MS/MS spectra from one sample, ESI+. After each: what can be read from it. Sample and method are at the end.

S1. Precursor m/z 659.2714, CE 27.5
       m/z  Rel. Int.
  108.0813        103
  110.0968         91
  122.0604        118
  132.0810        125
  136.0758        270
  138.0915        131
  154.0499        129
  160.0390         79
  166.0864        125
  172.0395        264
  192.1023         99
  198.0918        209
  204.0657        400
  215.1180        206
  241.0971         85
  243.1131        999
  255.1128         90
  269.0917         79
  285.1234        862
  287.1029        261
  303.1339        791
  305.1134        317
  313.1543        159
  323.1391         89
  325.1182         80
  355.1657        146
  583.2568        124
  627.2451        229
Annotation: Likely formula C35H38N4O9 ([M+H]+, ion C35H39N4O9+).
Assigned peaks: m/z 108.0813 C7H10N+; m/z 110.0968 C7H12N+; m/z 122.0604 C7H8NO+; m/z 132.0810 C9H10N+; m/z 136.0758 C8H10NO+; m/z 138.0915 C8H12NO+; m/z 154.0499 C7H8NO3+; m/z 160.0390 C9H6NO2+; m/z 166.0864 C9H12NO2+; m/z 172.0395 C10H6NO2+; m/z 192.1023 C11H14NO2+; m/z 198.0918 C13H12NO+; m/z 204.0657 C11H10NO3+; m/z 215.1180 C13H15N2O+; m/z 241.0971 C14H13N2O2+; m/z 243.1131 C14H15N2O2+; m/z 255.1128 C15H15N2O2+; m/z 269.0917 C15H13N2O3+; m/z 285.1234 C16H17N2O3+; m/z 287.1029 C15H15N2O4+; m/z 303.1339 C16H19N2O4+; m/z 305.1134 C15H17N2O5+; m/z 313.1543 C18H21N2O3+; m/z 323.1391 C19H19N2O3+; m/z 325.1182 C18H17N2O4+; m/z 355.1657 C20H23N2O4+; m/z 583.2568 C33H35N4O6+; m/z 627.2451 C34H35N4O8+
Possible structures for C35H38N4O9 [M+H]+ (probability): COC(=O)C1C(=O)c2c([nH]c(Cc3[nH]c(C=O)c(C)c3CCO)c2C)C1c1[nH]c(C=C2NC(=O)C(C3CO3)=C2C)c(C)c1CCC(=O)O (in silico) (0.10); other (0.90)

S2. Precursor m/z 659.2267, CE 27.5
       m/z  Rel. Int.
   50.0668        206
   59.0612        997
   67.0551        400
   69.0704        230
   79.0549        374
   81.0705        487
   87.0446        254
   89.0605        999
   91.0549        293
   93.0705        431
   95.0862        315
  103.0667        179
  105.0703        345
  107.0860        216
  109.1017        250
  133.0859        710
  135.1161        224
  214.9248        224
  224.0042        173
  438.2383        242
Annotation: By mass alone: 133.0859 C6H13O3+, 109.1017 C8H13+, 107.0860 C8H11+, 105.0703 C8H9+, 87.0446 C4H7O2+, 69.0704 C5H9+. Formula: undetermined. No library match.

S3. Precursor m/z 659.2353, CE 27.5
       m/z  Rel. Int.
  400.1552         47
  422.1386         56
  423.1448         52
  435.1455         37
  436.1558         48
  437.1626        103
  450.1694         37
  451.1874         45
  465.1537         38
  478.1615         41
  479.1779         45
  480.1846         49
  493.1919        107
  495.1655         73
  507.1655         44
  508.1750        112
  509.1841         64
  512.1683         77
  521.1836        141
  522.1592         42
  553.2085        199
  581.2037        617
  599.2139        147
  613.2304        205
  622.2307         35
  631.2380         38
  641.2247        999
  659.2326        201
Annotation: [M+H]+ of C34H34N4O10, probably Cc1c(CCC(=O)O)c2cc3[nH]c(cc4nc(cc5nc(cc1[nH]2)C(=O)C5(C)CC(=O)O)C(=O)C4(C)CC(=O)O)c(C)c3CCC(=O)O.
Assigned peaks: m/z 400.1552 C25H22NO4+; m/z 422.1386 C27H20NO4+; m/z 436.1558 C28H22NO4+; m/z 451.1874 C25H27N2O6+; m/z 478.1615 C25H24N3O7+; m/z 479.1779 C21H27N4O9+; m/z 495.1655 C27H27O9+; m/z 521.1836 C30H25N4O5+; m/z 581.2037 C32H29N4O7+; m/z 599.2139 C32H31N4O8+; m/z 613.2304 C33H33N4O8+; m/z 641.2247 C34H33N4O9+; m/z 659.2326 precursor
Possible structures for C34H34N4O10 [M+H]+ (probability): Cc1c(CCC(=O)O)c2cc3[nH]c(cc4nc(cc5nc(cc1[nH]2)C(=O)C5(C)CC(=O)O)C(=O)C4(C)CC(=O)O)c(C)c3CCC(=O)O (0.73); other (0.27)

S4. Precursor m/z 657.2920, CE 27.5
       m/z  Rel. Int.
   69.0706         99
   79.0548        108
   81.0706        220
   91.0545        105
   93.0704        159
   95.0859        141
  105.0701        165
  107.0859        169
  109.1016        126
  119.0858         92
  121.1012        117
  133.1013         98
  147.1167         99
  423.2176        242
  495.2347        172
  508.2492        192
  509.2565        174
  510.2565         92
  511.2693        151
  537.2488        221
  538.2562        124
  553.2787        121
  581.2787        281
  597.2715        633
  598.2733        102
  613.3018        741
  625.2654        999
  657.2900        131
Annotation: Likely formula C36H40N4O8 ([M+H]+, ion C36H41N4O8+).
Assigned peaks: m/z 69.0706 C5H9+; m/z 79.0548 C6H7+; m/z 81.0706 C6H9+; m/z 91.0545 C7H7+; m/z 93.0704 C7H9+; m/z 95.0859 C7H11+; m/z 105.0701 C8H9+; m/z 107.0859 C8H11+; m/z 109.1016 C8H13+; m/z 119.0858 C9H11+; m/z 121.1012 C9H13+; m/z 133.1013 C10H13+; m/z 147.1167 C11H15+; m/z 508.2492 C33H34NO4+; m/z 538.2562 C29H36N3O7+; m/z 597.2715 C34H37N4O6+; m/z 613.3018 C35H41N4O6+; m/z 625.2654 C35H37N4O7+; m/z 657.2900 precursor

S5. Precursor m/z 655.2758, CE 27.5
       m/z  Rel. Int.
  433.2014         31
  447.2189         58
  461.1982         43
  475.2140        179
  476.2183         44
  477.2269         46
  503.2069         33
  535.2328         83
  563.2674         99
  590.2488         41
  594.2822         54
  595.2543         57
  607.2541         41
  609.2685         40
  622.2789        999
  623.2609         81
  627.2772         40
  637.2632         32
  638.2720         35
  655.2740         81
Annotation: Best ion formula, uncertain: C36H39N4O8+.

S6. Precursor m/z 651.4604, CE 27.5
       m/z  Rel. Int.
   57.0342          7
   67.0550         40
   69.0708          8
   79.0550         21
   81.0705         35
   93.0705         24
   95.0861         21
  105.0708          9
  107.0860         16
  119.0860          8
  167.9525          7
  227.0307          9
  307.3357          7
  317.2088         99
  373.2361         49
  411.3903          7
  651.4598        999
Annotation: Best ion formula, uncertain: C39H64NaO6+.
Assigned peaks: m/z 57.0342 C3H5O+; m/z 67.0550 C5H7+; m/z 69.0708 C5H9+; m/z 79.0550 C6H7+; m/z 81.0705 C6H9+; m/z 93.0705 C7H9+; m/z 95.0861 C7H11+; m/z 105.0708 C8H9+; m/z 107.0860 C8H11+; m/z 119.0860 C9H11+; m/z 307.3357 C22H43+; m/z 317.2088 C18H30NaO3+; m/z 373.2361 C21H34NaO4+; m/z 651.4598 precursor

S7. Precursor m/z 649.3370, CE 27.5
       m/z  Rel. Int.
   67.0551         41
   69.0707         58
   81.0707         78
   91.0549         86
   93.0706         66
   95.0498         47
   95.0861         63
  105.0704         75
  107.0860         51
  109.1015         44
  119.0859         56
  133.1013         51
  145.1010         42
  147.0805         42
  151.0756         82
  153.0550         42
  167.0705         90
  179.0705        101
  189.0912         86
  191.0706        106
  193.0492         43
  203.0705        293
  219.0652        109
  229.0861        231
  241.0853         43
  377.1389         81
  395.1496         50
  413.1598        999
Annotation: Tentative formulas, best first: C38H49O9+ (84% of fragment height). Top candidate: [M+H]+ of C38H48O9. If C38H49O9+: peaks explained: 413.1598 C23H25O7+, 395.1496 C23H23O6+, 377.1389 C23H21O5+, 241.0853 C15H13O3+, 229.0861 C14H13O3+, 219.0652 C12H11O4+, 203.0705 C12H11O3+, 193.0492 C10H9O4+, 191.0706 C11H11O3+, 189.0912 C12H13O2+, 179.0705 C10H11O3+, 167.0705 C9H11O3+, 153.0550 C8H9O3+, 151.0756 C9H11O2+, 147.0805 C10H11O+, 145.1010 C11H13+, 133.1013 C10H13+, 119.0859 C9H11+, 109.1015 C8H13+, 107.0860 C8H11+, 105.0704 C8H9+, 95.0861 C7H11+, 95.0498 C6H7O+, 93.0706 C7H9+, 91.0549 C7H7+, 81.0707 C6H9+, 69.0707 C5H9+, 67.0551 C5H7+. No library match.

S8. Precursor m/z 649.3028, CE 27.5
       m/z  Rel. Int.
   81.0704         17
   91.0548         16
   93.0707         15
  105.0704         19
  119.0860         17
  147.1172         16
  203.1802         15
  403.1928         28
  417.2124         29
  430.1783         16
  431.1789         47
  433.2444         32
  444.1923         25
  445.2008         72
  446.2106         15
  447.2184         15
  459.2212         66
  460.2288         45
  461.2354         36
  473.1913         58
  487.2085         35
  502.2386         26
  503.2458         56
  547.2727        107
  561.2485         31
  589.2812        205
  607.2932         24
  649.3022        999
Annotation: Precursor loses C2H2O to 607.2932, C2H4O2 to 589.2812, C6H10O4 to 503.2458. By mass alone: 147.1172 C11H15+, 119.0860 C9H11+, 105.0704 C8H9+, 91.0548 C7H7+, 81.0704 C6H9+. Formula: undetermined. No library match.

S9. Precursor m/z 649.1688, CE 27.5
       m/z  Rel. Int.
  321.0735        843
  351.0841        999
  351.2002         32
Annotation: Tentative formulas, best first: C35H30NaO11+ (79% of fragment height). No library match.

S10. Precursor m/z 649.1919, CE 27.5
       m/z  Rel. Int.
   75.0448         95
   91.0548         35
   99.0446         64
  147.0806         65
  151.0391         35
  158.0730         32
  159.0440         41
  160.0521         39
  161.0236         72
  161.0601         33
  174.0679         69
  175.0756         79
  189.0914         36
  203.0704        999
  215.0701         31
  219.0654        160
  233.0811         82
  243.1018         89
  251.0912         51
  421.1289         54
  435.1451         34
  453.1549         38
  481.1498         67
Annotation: Tentative formulas, best first: C34H33O13+ (95% of fragment height). Top candidate: [M+H]+ of C34H32O13. If C34H33O13+: assigned ions: 481.1498 C26H25O9+, 421.1289 C24H21O7+, 251.0912 C13H15O5+, 243.1018 C15H15O3+, 233.0811 C13H13O4+, 219.0654 C12H11O4+, 203.0704 C12H11O3+, 175.0756 C11H11O2+, 161.0236 C9H5O3+, 159.0440 C10H7O2+, 147.0806 C10H11O+, 99.0446 C5H7O2+, 75.0448 C3H7O2+. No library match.

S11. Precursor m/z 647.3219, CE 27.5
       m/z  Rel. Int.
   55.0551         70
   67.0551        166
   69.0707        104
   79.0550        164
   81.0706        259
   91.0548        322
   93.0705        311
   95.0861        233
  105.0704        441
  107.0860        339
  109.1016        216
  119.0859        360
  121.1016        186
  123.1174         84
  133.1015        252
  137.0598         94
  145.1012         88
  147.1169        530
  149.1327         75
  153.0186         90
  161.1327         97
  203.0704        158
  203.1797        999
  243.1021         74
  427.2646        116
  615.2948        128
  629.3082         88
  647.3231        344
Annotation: Precursor loses CH4O to 615.2948. Tentative formulas, best first: C38H47O9+ (72% of fragment height). Top candidate: [M+H]+ of C38H46O9. If C38H47O9+: main product ions: 615.2948 C37H43O8+, 427.2646 C30H35O2+, 243.1021 C15H15O3+, 203.1797 C15H23+, 203.0704 C12H11O3+, 161.1327 C12H17+, 153.0186 C7H5O4+, 149.1327 C11H17+, 147.1169 C11H15+, 145.1012 C11H13+, 137.0598 C8H9O2+, 133.1015 C10H13+, 123.1174 C9H15+, 121.1016 C9H13+, 119.0859 C9H11+, 109.1016 C8H13+, 107.0860 C8H11+, 105.0704 C8H9+, 95.0861 C7H11+, 93.0705 C7H9+, 91.0548 C7H7+, 81.0706 C6H9+, 79.0550 C6H7+, 69.0707 C5H9+, 67.0551 C5H7+, 55.0551 C4H7+. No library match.

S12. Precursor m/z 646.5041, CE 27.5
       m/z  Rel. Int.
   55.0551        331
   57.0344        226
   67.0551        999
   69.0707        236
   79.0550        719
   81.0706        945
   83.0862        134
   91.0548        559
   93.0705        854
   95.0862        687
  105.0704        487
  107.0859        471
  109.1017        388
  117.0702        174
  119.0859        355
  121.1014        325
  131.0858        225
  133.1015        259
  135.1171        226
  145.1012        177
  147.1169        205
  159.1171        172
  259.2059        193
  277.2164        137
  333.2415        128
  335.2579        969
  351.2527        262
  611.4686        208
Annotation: Best ion formula, uncertain: C39H68NO6+.
Assigned peaks: m/z 55.0551 C4H7+; m/z 57.0344 C3H5O+; m/z 67.0551 C5H7+; m/z 69.0707 C5H9+; m/z 79.0550 C6H7+; m/z 81.0706 C6H9+; m/z 83.0862 C6H11+; m/z 91.0548 C7H7+; m/z 93.0705 C7H9+; m/z 95.0862 C7H11+; m/z 105.0704 C8H9+; m/z 107.0859 C8H11+; m/z 109.1017 C8H13+; m/z 117.0702 C9H9+; m/z 119.0859 C9H11+; m/z 121.1014 C9H13+; m/z 131.0858 C10H11+; m/z 133.1015 C10H13+; m/z 135.1171 C10H15+; m/z 145.1012 C11H13+; m/z 147.1169 C11H15+; m/z 159.1171 C12H15+; m/z 259.2059 C18H27O+; m/z 277.2164 C18H29O2+; m/z 335.2579 C21H35O3+; m/z 351.2527 C21H35O4+; m/z 611.4686 C39H63O5+

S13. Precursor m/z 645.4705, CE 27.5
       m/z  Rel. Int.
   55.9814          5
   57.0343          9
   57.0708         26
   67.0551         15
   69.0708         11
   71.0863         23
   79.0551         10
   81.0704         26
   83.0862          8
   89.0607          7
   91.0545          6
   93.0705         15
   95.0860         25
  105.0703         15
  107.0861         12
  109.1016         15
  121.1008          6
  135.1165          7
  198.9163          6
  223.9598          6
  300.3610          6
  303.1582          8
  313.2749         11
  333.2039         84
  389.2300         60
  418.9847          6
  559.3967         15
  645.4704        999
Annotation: Likely formula C37H66O7 ([M+Na]+, ion C37H66NaO7+).
Assigned peaks: m/z 57.0343 C3H5O+; m/z 57.0708 C4H9+; m/z 67.0551 C5H7+; m/z 69.0708 C5H9+; m/z 71.0863 C5H11+; m/z 79.0551 C6H7+; m/z 81.0704 C6H9+; m/z 83.0862 C6H11+; m/z 91.0545 C7H7+; m/z 93.0705 C7H9+; m/z 95.0860 C7H11+; m/z 105.0703 C8H9+; m/z 107.0861 C8H11+; m/z 109.1016 C8H13+; m/z 121.1008 C9H13+; m/z 135.1165 C10H15+; m/z 313.2749 C19H37O3+; m/z 333.2039 C18H30NaO4+; m/z 389.2300 C21H34NaO5+; m/z 559.3967 C32H56NaO6+; m/z 645.4704 precursor

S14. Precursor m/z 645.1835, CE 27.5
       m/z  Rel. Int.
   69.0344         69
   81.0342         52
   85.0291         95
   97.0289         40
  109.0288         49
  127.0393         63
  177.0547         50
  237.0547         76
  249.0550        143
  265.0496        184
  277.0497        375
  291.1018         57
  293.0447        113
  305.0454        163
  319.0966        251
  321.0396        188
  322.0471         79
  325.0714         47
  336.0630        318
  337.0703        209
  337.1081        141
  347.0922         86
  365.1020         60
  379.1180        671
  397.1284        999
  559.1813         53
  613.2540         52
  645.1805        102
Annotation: By mass alone: 127.0393 C6H7O3+. Tentative formulas, best first: C31H33O15+ (93% of fragment height). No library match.

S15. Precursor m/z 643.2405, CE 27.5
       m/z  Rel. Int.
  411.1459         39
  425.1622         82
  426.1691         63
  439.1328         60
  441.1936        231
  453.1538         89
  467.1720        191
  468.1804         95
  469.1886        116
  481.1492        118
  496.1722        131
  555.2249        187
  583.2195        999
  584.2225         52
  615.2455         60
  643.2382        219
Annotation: Best ion formula, uncertain: C34H35N4O9+.
Assigned peaks: m/z 425.1622 C25H21N4O3+; m/z 439.1328 C31H19O3+; m/z 441.1936 C26H25N4O3+; m/z 468.1804 C29H26NO5+; m/z 469.1886 C27H25N4O4+; m/z 481.1492 C26H25O9+; m/z 496.1722 C25H26N3O8+; m/z 555.2249 C31H31N4O6+; m/z 583.2195 C32H31N4O7+; m/z 615.2455 C33H35N4O8+; m/z 643.2382 precursor

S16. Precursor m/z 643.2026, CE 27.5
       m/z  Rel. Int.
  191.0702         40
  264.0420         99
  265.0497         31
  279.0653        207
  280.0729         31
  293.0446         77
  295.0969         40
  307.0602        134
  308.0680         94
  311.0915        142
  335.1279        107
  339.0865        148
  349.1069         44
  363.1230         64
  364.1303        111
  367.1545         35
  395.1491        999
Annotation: Likely formula C32H34O14 ([M+H]+, ion C32H35O14+).
Assigned peaks: m/z 191.0702 C11H11O3+; m/z 279.0653 C17H11O4+; m/z 293.0446 C17H9O5+; m/z 295.0969 C18H15O4+; m/z 307.0602 C18H11O5+; m/z 311.0915 C18H15O5+; m/z 335.1279 C21H19O4+; m/z 339.0865 C19H15O6+; m/z 349.1069 C21H17O5+; m/z 363.1230 C22H19O5+; m/z 364.1303 C22H20O5+•; m/z 395.1491 C23H23O6+

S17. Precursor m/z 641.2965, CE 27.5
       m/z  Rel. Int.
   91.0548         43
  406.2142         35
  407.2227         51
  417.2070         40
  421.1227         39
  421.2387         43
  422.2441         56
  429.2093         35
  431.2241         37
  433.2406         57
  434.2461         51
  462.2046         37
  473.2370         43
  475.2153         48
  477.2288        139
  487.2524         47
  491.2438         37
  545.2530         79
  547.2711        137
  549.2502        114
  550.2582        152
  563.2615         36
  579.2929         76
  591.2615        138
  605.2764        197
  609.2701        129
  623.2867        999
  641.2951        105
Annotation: Likely formula C36H40N4O7 ([M+H]+, ion C36H41N4O7+).
Assigned peaks: m/z 91.0548 C7H7+; m/z 422.2441 C25H32N3O3+; m/z 549.2502 C33H33N4O4+; m/z 591.2615 C35H35N4O5+; m/z 605.2764 C36H37N4O5+; m/z 609.2701 C35H37N4O6+; m/z 623.2867 C36H39N4O6+; m/z 641.2951 precursor

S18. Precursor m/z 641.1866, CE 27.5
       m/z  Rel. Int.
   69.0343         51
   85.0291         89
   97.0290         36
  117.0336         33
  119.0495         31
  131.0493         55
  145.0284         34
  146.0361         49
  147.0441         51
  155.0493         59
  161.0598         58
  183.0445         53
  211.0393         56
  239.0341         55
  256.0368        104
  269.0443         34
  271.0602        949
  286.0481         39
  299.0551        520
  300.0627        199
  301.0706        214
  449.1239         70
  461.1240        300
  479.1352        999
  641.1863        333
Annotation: Likely formula C32H32O14 ([M+H]+, ion C32H33O14+).
Assigned peaks: m/z 69.0343 C4H5O+; m/z 85.0291 C4H5O2+; m/z 131.0493 C9H7O+; m/z 147.0441 C9H7O2+; m/z 155.0493 C11H7O+; m/z 161.0598 C10H9O2+; m/z 183.0445 C12H7O2+; m/z 211.0393 C13H7O3+; m/z 256.0368 C14H8O5+•; m/z 271.0602 C15H11O5+; m/z 299.0551 C16H11O6+; m/z 300.0627 C16H12O6+•; m/z 301.0706 C16H13O6+; m/z 449.1239 C25H21O8+; m/z 461.1240 C26H21O8+; m/z 479.1352 C26H23O9+; m/z 641.1863 precursor

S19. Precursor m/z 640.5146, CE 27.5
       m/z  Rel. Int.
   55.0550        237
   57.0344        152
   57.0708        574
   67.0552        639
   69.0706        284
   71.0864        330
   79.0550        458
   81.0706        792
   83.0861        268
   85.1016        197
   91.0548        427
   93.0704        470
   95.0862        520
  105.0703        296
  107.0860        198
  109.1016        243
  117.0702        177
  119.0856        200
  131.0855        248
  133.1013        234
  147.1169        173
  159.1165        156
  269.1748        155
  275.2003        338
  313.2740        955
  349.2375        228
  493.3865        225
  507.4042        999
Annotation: Likely formula C37H66O7 ([M+NH4]+, ion C37H70NO7+).
Assigned peaks: m/z 55.0550 C4H7+; m/z 57.0344 C3H5O+; m/z 57.0708 C4H9+; m/z 67.0552 C5H7+; m/z 69.0706 C5H9+; m/z 71.0864 C5H11+; m/z 79.0550 C6H7+; m/z 81.0706 C6H9+; m/z 83.0861 C6H11+; m/z 85.1016 C6H13+; m/z 91.0548 C7H7+; m/z 93.0704 C7H9+; m/z 95.0862 C7H11+; m/z 105.0703 C8H9+; m/z 107.0860 C8H11+; m/z 109.1016 C8H13+; m/z 117.0702 C9H9+; m/z 119.0856 C9H11+; m/z 131.0855 C10H11+; m/z 133.1013 C10H13+; m/z 147.1169 C11H15+; m/z 159.1165 C12H15+; m/z 269.1748 C15H25O4+; m/z 275.2003 C18H27O2+; m/z 313.2740 C19H37O3+; m/z 349.2375 C21H33O4+; m/z 507.4042 C31H55O5+

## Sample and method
Species named by the depositors: Amorpha fruticosa
Mass spectrometer: Q Exactive
Dataset: Reference metabolome of Amorpha fruticosa, several tissues, redundant spectra removed
